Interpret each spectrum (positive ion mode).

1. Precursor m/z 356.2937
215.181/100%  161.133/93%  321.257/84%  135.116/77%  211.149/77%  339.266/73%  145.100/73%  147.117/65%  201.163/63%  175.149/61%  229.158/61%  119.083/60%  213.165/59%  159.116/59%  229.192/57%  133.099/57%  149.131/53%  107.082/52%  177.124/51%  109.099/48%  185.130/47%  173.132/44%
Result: Precursor loses NH3 to 339.266, H2O + NH3 to 321.257. By mass alone: 173.132 C13H17+, 161.133 C12H17+, 159.116 C12H15+, 135.116 C10H15+. No formula scored well. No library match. Observed at 5.2 min.

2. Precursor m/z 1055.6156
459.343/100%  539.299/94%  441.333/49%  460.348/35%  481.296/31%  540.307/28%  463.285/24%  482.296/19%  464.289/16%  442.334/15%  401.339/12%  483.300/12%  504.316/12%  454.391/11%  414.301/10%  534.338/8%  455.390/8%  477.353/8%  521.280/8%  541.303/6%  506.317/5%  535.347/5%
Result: Tentative composition C54H96NaO14S2+. Estimated probability 0.65. Observed at 5.4 min.

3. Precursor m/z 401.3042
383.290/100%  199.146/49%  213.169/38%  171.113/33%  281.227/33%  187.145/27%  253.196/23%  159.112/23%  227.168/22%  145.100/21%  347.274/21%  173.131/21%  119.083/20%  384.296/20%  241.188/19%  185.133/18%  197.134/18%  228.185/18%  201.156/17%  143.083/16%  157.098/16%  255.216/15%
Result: Ion formula C26H41O3+; adduct and structure open. Observed at 4.3 min.

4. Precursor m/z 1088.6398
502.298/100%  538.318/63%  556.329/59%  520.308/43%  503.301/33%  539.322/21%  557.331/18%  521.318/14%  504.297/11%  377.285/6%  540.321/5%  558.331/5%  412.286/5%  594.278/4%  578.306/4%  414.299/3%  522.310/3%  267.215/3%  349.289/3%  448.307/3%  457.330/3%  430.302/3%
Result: Tentative composition C58H99NNaO12S2+. This ion alone may not settle the call. Much of the strong signal is not assigned to this ion. Observed at 4.8 min.

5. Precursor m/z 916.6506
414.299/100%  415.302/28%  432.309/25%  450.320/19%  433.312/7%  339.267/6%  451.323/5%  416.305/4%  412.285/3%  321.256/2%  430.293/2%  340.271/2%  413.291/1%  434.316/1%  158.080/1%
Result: Tentative composition C52H90N3O10+. This ion alone may not settle the call. Estimated probability 0.61. Observed at 5.2 min.
Assigned peaks: m/z 339.267 C24H35O+; m/z 414.299 C26H40NO3+; m/z 432.309 C26H42NO4+; m/z 450.320 C26H44NO5+

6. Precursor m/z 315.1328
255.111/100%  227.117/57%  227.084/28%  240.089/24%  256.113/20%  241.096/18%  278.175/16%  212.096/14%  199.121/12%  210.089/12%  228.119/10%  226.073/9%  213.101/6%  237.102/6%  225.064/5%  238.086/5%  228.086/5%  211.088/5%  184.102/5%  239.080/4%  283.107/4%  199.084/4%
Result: Likely formula C17H18N2O4 ([M+H]+, ion C17H19N2O4+). Estimated probability 0.79. Observed at 3.8 min.
Assigned peaks: m/z 199.084 C12H11N2O+; m/z 199.121 C13H15N2+; m/z 210.089 C14H12NO+; m/z 225.064 C13H9N2O2+; m/z 227.117 C14H15N2O+; m/z 237.102 C15H13N2O+; m/z 238.086 C15H12NO2+; m/z 239.080 C14H11N2O2+; m/z 241.096 C14H13N2O2+; m/z 255.111 C15H15N2O2+; m/z 283.107 C16H15N2O3+

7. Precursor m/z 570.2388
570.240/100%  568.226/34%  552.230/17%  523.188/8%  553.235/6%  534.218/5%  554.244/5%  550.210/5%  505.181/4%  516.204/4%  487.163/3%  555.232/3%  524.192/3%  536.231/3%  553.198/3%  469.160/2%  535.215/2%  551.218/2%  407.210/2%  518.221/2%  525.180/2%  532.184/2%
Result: Precursor loses H2O to 552.230, 2 H2O to 534.218, 3 H2O to 516.204. No formula scored well. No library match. Observed at 3.8 min.

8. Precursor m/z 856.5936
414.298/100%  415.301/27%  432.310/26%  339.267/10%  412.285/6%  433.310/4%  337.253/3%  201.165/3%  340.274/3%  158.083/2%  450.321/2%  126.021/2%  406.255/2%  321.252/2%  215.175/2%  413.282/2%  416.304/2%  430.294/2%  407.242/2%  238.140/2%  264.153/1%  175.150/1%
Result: Ion formula C50H82NO10+; adduct and structure open. Class: Steroids and steroid derivatives. A better scan would help confirm this. Estimated probability 0.93. Observed at 5.0 min.
Assigned peaks: m/z 339.267 C24H35O+; m/z 414.298 C26H40NO3+; m/z 432.310 C26H42NO4+

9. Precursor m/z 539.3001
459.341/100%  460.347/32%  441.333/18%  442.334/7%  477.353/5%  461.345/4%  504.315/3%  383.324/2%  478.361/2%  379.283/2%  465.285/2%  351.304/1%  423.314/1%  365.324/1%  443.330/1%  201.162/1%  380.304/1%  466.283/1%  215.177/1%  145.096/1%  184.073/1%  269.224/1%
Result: Likely formula C27H48O7S ([M+Na]+, ion C27H48NaO7S+). Class: Steroids and steroid derivatives. Estimated probability 0.86. Observed at 5.3 min.
Assigned peaks: m/z 441.333 C27H46NaO3+; m/z 459.341 C27H48NaO4+

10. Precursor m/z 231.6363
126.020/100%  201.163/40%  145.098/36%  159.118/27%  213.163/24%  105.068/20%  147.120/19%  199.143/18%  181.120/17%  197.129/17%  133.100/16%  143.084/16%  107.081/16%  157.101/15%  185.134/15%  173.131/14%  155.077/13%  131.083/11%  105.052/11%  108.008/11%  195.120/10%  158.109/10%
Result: No formula scored well. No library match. Observed at 4.0 min.

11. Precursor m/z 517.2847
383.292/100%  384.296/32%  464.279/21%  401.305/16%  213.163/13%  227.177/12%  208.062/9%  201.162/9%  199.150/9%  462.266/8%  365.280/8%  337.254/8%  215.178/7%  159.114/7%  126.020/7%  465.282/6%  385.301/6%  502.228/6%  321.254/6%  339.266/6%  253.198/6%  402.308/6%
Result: Tentative composition C26H45O8S+. This ion alone may not settle the call. Much of the strong signal is not assigned to this ion. Observed at 4.3 min.

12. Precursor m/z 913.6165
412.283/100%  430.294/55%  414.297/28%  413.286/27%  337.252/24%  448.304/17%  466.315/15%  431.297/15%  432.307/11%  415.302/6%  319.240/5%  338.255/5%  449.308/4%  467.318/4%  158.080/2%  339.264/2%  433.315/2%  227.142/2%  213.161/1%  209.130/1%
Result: Tentatively CC(CCC(=O)NCC(=O)OC1CCC2(C)C(C1)CC(O)C1C2CC(O)C2(C)C(C(C)CCC(=O)NCC(=O)O)CCC12)C1CCC2C3C(O)CC4CC(O)CCC4(C)C3CC(O)C12C (C52H84N2O11, [M+H]+). Estimated probability 0.52. Observed at 4.8 min.
Assigned peaks: m/z 319.240 C24H31+; m/z 337.252 C24H33O+; m/z 412.283 C26H38NO3+; m/z 414.297 C26H40NO3+; m/z 430.294 C26H40NO4+; m/z 432.307 C26H42NO4+; m/z 448.304 C26H42NO5+; m/z 466.315 C26H44NO6+
Candidates for C52H84N2O11 [M+H]+, with the chance of each: CC(CCC(=O)NCC(=O)OC1CCC2(C)C(C1)CC(O)C1C2CC(O)C2(C)C(C(C)CCC(=O)NCC(=O)O)CCC12)C1CCC2C3C(O)CC4CC(O)CCC4(C)C3CC(O)C12C (0.52); something else (0.48)

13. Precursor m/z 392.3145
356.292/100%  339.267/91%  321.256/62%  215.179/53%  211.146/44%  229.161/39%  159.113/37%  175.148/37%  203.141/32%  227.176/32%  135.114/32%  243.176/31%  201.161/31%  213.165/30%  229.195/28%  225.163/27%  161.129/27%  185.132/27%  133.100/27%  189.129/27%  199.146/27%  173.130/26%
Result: Likely formula C24H41NO3 ([M+H]+, ion C24H42NO3+). Class: Steroids and steroid derivatives. A better scan would help confirm this. Estimated probability 0.88. Observed at 5.2 min.
Assigned peaks: m/z 133.100 C10H13+; m/z 175.148 C13H19+; m/z 185.132 C14H17+; m/z 199.146 C15H19+; m/z 201.161 C15H21+; m/z 203.141 C14H19O+; m/z 211.146 C16H19+; m/z 215.179 C16H23+; m/z 229.195 C17H25+; m/z 321.256 C24H33+; m/z 339.267 C24H35O+; m/z 356.292 C24H38NO+
Candidates for C24H41NO3 [M+H]+, with the chance of each: CC(CCC(N)=O)C1CCC2C3C(O)CC4CC(O)CCC4(C)C3CCC12C (0.13); CC(CCC(N)=O)C1CCC2C3CC(O)C4CC(O)CCC4(C)C3CCC12C (in silico) (0.08); something else (0.79)

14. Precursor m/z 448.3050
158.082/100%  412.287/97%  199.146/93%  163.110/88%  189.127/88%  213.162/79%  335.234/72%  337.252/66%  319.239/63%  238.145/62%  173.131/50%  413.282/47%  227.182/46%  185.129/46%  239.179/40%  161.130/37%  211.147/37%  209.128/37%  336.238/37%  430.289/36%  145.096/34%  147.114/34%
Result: Ion formula C26H42NO5+; adduct and structure open. Class: Steroids and steroid derivatives. Estimated probability 0.99. Observed at 4.5 min.
Assigned peaks: m/z 161.130 C12H17+; m/z 163.110 C11H15O+; m/z 173.131 C13H17+; m/z 189.127 C13H17O+; m/z 199.146 C15H19+; m/z 211.147 C16H19+; m/z 213.162 C16H21+; m/z 239.179 C18H23+; m/z 319.239 C24H31+; m/z 335.234 C24H31O+; m/z 337.252 C24H33O+; m/z 430.289 C26H40NO4+

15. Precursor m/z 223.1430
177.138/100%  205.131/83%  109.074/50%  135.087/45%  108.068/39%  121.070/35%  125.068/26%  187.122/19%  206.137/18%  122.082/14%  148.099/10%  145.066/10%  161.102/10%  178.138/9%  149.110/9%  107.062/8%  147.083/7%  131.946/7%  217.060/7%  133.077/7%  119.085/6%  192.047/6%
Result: Tentative composition C12H19N2O2+. Estimated probability 0.80. Observed at 3.7 min.
Assigned peaks: m/z 109.074 C6H9N2+; m/z 119.085 C9H11+; m/z 133.077 C8H9N2+; m/z 177.138 C11H17N2+; m/z 187.122 C12H15N2+; m/z 205.131 C12H17N2O+

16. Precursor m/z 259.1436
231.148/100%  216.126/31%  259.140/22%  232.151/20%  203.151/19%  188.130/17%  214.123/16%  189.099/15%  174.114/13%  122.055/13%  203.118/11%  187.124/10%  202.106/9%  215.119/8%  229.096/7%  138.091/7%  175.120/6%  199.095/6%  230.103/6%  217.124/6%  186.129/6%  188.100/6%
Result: Tentative composition C15H19N2O2+. Estimated probability 0.55. Observed at 4.0 min.
Assigned peaks: m/z 138.091 C8H12NO+; m/z 203.118 C12H15N2O+; m/z 214.123 C14H16NO+; m/z 229.096 C13H13N2O2+; m/z 231.148 C14H19N2O+; m/z 259.140 precursor

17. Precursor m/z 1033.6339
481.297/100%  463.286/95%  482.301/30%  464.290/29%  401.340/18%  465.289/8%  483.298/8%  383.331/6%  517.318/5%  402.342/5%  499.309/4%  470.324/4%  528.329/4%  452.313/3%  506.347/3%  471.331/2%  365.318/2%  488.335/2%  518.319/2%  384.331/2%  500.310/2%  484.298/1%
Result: Tentative composition C54H97O14S2+. Class: Steroids and steroid derivatives. Estimated probability 0.83. Observed at 5.3 min.

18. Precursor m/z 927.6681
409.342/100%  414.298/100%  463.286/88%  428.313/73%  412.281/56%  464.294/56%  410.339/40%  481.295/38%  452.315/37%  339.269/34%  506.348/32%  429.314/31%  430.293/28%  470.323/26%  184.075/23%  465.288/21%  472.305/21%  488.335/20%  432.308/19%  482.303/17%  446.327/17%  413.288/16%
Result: Tentative composition C54H91N2O10+. A better scan would help confirm this. Estimated probability 0.88. Observed at 5.4 min.
Assigned peaks: m/z 184.075 C12H10NO+; m/z 339.269 C24H35O+; m/z 410.339 C28H44NO+; m/z 412.281 C26H38NO3+; m/z 413.288 C23H41O6+; m/z 414.298 C26H40NO3+; m/z 428.313 C27H42NO3+; m/z 430.293 C26H40NO4+; m/z 432.308 C26H42NO4+; m/z 452.315 C29H42NO3+; m/z 463.286 C23H43O9+; m/z 470.323 C29H44NO4+; m/z 482.303 C33H40NO2+; m/z 488.335 C29H46NO5+
Candidates for C27H45NO5 [2M+H]+, with the chance of each: COC(=O)CNC(=O)CCC(C)C1CCC2C3C(O)CC4CC(O)CCC4(C)C3CCC12C (0.11); Sarcoursodeoxycholic acid, CC(CCC(=O)N(C)CC(=O)O)C1CCC2C3C(O)CC4CC(O)CCC4(C)C3CCC12C (0.08); Ala-HDCA, CC(NC(=O)CCC(C)C1CCC2C3CC(O)C4CC(O)CCC4(C)C3CCC12C)C(=O)O (in silico) (0.05); Alanine conjugated chenodeoxycholic acid, CC(NC(=O)CCC(C)C1CCC2C3C(O)CC4CC(O)CCC4(C)C3CCC12C)C(=O)O (0.04); something else (0.72)

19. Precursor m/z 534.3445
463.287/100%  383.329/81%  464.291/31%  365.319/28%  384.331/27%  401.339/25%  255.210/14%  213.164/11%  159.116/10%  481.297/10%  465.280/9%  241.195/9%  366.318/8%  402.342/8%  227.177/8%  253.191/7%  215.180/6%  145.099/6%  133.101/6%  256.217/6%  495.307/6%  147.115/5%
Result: Tentative composition C27H52NO7S+. Estimated probability 0.69. Observed at 5.4 min.
Assigned peaks: m/z 133.101 C10H13+; m/z 145.099 C11H13+; m/z 147.115 C11H15+; m/z 159.116 C12H15+; m/z 227.177 C17H23+; m/z 241.195 C18H25+; m/z 253.191 C19H25+; m/z 255.210 C19H27+; m/z 365.319 C24H45S+; m/z 366.318 C23H44NS+; m/z 383.329 C24H47OS+; m/z 463.287 C27H43O4S+; m/z 481.297 C27H45O5S+

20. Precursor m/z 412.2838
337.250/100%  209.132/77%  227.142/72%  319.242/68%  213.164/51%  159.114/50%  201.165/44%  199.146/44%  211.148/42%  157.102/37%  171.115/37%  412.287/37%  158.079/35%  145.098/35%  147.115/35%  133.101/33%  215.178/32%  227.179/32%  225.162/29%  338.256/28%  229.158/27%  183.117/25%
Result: Likely formula C26H41NO5 ([M+H-2H2O]+, ion C26H38NO3+). Class: Steroids and steroid derivatives. Estimated probability 0.87. Observed at 4.7 min.
Assigned peaks: m/z 133.101 C10H13+; m/z 147.115 C11H15+; m/z 157.102 C12H13+; m/z 158.079 C7H12NO3+; m/z 171.115 C13H15+; m/z 183.117 C14H15+; m/z 199.146 C15H19+; m/z 209.132 C16H17+; m/z 211.148 C16H19+; m/z 213.164 C16H21+; m/z 215.178 C16H23+; m/z 225.162 C17H21+; m/z 227.142 C16H19O+; m/z 227.179 C17H23+; m/z 229.158 C16H21O+; m/z 319.242 C24H31+; m/z 337.250 C24H33O+; m/z 412.287 precursor

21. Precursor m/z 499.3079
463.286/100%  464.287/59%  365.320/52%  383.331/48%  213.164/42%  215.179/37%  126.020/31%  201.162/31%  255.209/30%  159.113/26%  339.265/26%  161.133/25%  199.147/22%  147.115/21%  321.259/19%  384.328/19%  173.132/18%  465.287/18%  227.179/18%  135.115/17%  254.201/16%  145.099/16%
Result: Tentative composition C27H47O6S+. Class: Steroids and steroid derivatives. Estimated probability 0.76. Observed at 5.3 min.
Assigned peaks: m/z 135.115 C10H15+; m/z 145.099 C11H13+; m/z 147.115 C11H15+; m/z 173.132 C13H17+; m/z 199.147 C15H19+; m/z 201.162 C15H21+; m/z 213.164 C16H21+; m/z 215.179 C16H23+; m/z 227.179 C17H23+; m/z 255.209 C19H27+; m/z 339.265 C24H35O+; m/z 365.320 C24H45S+; m/z 383.331 C24H47OS+; m/z 463.286 C27H43O4S+

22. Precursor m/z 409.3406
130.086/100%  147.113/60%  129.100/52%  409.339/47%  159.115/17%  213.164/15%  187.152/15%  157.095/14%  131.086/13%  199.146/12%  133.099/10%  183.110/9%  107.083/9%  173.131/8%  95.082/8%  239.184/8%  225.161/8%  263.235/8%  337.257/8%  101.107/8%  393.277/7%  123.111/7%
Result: A weak lead: FA 18:2 amide of lysine, C24H44N2O3, [M+H]+. Estimated probability 0.69. Observed at 5.4 min.
Assigned peaks: m/z 101.107 C5H13N2+; m/z 130.086 C6H12NO2+; m/z 131.086 C10H11+; m/z 133.099 C10H13+; m/z 147.113 C6H15N2O2+; m/z 157.095 C7H13N2O2+; m/z 159.115 C12H15+; m/z 173.131 C13H17+; m/z 183.110 C9H15N2O2+; m/z 199.146 C15H19+; m/z 213.164 C16H21+; m/z 263.235 C18H31O+; m/z 409.339 precursor

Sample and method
Source given for the study: animalia
Acquired on: maXis
Preparation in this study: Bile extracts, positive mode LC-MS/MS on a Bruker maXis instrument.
Method: positive mode LC-MS/MS, maXis
Material: bile
Dataset: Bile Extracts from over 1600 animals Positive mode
Tags: Bile Acids, Animals, Bile Salts
MassIVE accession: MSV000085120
